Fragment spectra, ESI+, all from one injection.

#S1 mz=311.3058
(81.0700,6%) C6H9+
(83.0856,5%) C6H11+
(93.0698,5%) C7H9+
(95.0855,8%) C7H11+
(107.0855,8%) C8H11+
(109.1011,6%) C8H13+
(121.1011,6%)
(123.0804,5%)
(126.0913,13%) C7H12NO+
(133.1011,5%)
(149.0960,5%) C10H13O+
(233.1536,5%)
(247.2056,6%)
(252.2321,100%) C16H30NO+ loss of C3H9N
(275.1641,5%)
(275.2003,11%)
(293.2102,24%)
(311.3054,92%) C19H39N2O+ precursor
Assignment: Best ion formula, uncertain: C19H39N2O+. Estimated probability 0.81. Retention time: 8.1 min.

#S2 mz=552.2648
(87.0441,31%) C4H7O2+
(105.0546,6%) C4H9O3+
(155.0702,100%) C8H11O3+
(173.0808,25%) C8H13O4+
(191.0912,10%) C8H15O5+
(241.1069,13%) C12H17O5+
(259.1175,26%) C12H19O6+
(277.1281,10%) C12H21O7+
(345.1544,12%) C16H25O8+
(363.1647,7%) C16H27O9+
Assignment: Likely CC(O)CC(=O)OC(C)CC(=O)OC(C)CC(=O)OC(C)CC(=O)OC(C)CC(=O)OC(C)CC(=O)O (C24H38O13, [M+NH4]+). Likely class: Carboxylic acids and derivatives. Estimated probability 0.76. Retention time: 8.1 min.
Structure candidates for C24H38O13 [M+NH4]+, most likely first: CC(O)CC(=O)OC(C)CC(=O)OC(C)CC(=O)OC(C)CC(=O)OC(C)CC(=O)OC(C)CC(=O)O (0.76); not listed (0.24)

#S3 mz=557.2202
(195.0626,24%) C8H12NaO4+
(213.0732,11%) C8H14NaO5+
(281.0994,38%) C12H18NaO6+
(299.1100,19%) C12H20NaO7+
(367.1361,25%) C16H24NaO8+
(385.1465,13%) C16H26NaO9+
(453.1727,11%) C20H30NaO10+
(471.1835,9%) C20H32NaO11+ loss of C4H6O2
(557.2197,100%) C24H38NaO13+ precursor
Assignment: Likely CC(O)CC(=O)OC(C)CC(=O)OC(C)CC(=O)OC(C)CC(=O)OC(C)CC(=O)OC(C)CC(=O)O (C24H38O13, [M+Na]+). Likely class: Carboxylic acids and derivatives. Estimated probability 0.79. Retention time: 8.1 min.
Structure candidates for C24H38O13 [M+Na]+, most likely first: CC(O)CC(=O)OC(C)CC(=O)OC(C)CC(=O)OC(C)CC(=O)OC(C)CC(=O)OC(C)CC(=O)O (0.79); not listed (0.21)

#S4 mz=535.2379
(81.0699,29%) C6H9+
(87.0441,33%) C4H7O2+
(95.0490,27%) C6H7O+
(95.0856,34%) C7H11+
(97.0649,27%) C6H9O+
(105.0697,26%) C8H9+
(107.0854,31%) C8H11+
(109.0649,25%) C7H9O+
(121.1011,35%)
(123.0803,26%)
(128.1069,35%)
(133.1009,25%)
(135.0802,27%) C9H11O+
(155.0703,100%) C8H11O3+
(165.0913,25%) C10H13O2+
(217.1551,49%)
(499.2903,27%)
(517.3026,31%)
Assignment: Tentatively CC(O)CC(=O)OC(C)CC(=O)OC(C)CC(=O)OC(C)CC(=O)OC(C)CC(=O)OC(C)CC(=O)O (C24H38O13, [M+H]+). A better scan would help confirm this. Estimated probability 0.66. Retention time: 8.1 min.
Structure candidates for C24H38O13 [M+H]+, most likely first: CC(O)CC(=O)OC(C)CC(=O)OC(C)CC(=O)OC(C)CC(=O)OC(C)CC(=O)OC(C)CC(=O)O (0.66); not listed (0.34)

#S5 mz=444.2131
(81.0701,5%) C6H9+
(88.0216,18%)
(93.0698,5%) C7H9+
(95.0492,5%) C6H7O+
(95.0855,6%) C7H11+
(107.0855,7%) C8H11+
(109.0646,5%) C7H9O+
(109.1012,7%) C8H13+
(116.0528,47%)
(121.1012,5%)
(123.0803,5%)
(135.0802,8%) C9H11O+
(145.1011,5%) C11H13+
(147.0802,6%) C10H11O+
(161.0961,8%) C11H13O+
(173.0960,20%) C12H13O+
(234.1124,100%) C13H16NO3+
(427.1838,28%)
Assignment: Likely formula C23H26N2O6 ([M+NH4]+, ion C23H30N3O6+). Estimated probability 0.75. Retention time: 8.1 min.
Structure candidates for C23H26N2O6 [M+NH4]+, most likely first: CC(C)(c1ccc(OCC2CNC(=O)O2)cc1)c1ccc(OCC2CNC(=O)O2)cc1 (0.43); not listed (0.57)

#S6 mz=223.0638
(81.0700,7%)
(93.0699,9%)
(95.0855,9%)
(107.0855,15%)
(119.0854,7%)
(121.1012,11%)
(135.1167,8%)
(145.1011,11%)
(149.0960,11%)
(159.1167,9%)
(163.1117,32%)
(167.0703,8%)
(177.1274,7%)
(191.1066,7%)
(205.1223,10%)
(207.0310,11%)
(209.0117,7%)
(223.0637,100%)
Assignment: Fragments with one fitting formula: 119.0854 C9H11+, 107.0855 C8H11+, 95.0855 C7H11+, 93.0699 C7H9+, 81.0700 C6H9+. Retention time: 8.2 min.

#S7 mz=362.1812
(81.0700,8%) C6H9+
(85.0285,6%) C4H5O2+
(87.0441,13%) C4H7O2+
(93.0699,5%) C7H9+
(95.0856,7%) C7H11+
(107.0857,6%) C8H11+
(109.1011,6%) C8H13+
(119.0855,6%) C9H11+
(143.0702,6%) C7H11O3+
(155.0702,100%) C8H11O3+
(165.0909,5%) C10H13O2+
(173.0815,10%) C8H13O4+
(241.1061,12%) C12H17O5+
(259.1172,16%) C12H19O6+
(299.1645,5%)
(327.1591,8%)
(344.1914,6%)
(345.1580,18%)
Assignment: Tentatively CC1CC(=O)OC(C)CC(=O)OC(C)CC(=O)OC(C)CC(=O)O1 (C16H24O8, [M+NH4]+). Estimated probability 0.52. Retention time: 8.2 min.
Structure candidates for C16H24O8 [M+NH4]+, most likely first: CC1CC(=O)OC(C)CC(=O)OC(C)CC(=O)OC(C)CC(=O)O1 (0.52); not listed (0.48)

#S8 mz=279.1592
(107.0855,37%) C8H11+
(113.0960,32%) C7H13O+
(121.1010,29%)
(133.1010,32%)
(145.1011,30%) C11H13+
(155.1066,63%) C9H15O2+
(159.1168,41%) C12H15+
(161.0961,40%) C11H13O+
(163.1117,28%) C11H15O+
(173.1325,28%) C13H17+
(177.0910,28%) C11H13O2+
(191.1065,28%) C12H15O2+ loss of C4H8O2
(201.1273,29%) C14H17O+ loss of C2H6O3
(205.1222,33%) C13H17O2+ loss of C3H6O2
(219.1379,100%) C14H19O2+ loss of C2H4O2
(233.1533,34%) C15H21O2+ loss of CH2O2
(261.1475,59%)
(279.1575,96%) C16H23O4+ precursor
Assignment: Likely formula C16H22O4 ([M+H]+, ion C16H23O4+). Estimated probability 0.87. Retention time: 8.2 min.

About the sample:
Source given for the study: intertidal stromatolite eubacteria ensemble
Instrument: Q Exactive
Material: pool water (dissolved organic matter)
Setting: stromatolite barrage pool
Method: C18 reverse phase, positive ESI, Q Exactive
Site: S7
Project: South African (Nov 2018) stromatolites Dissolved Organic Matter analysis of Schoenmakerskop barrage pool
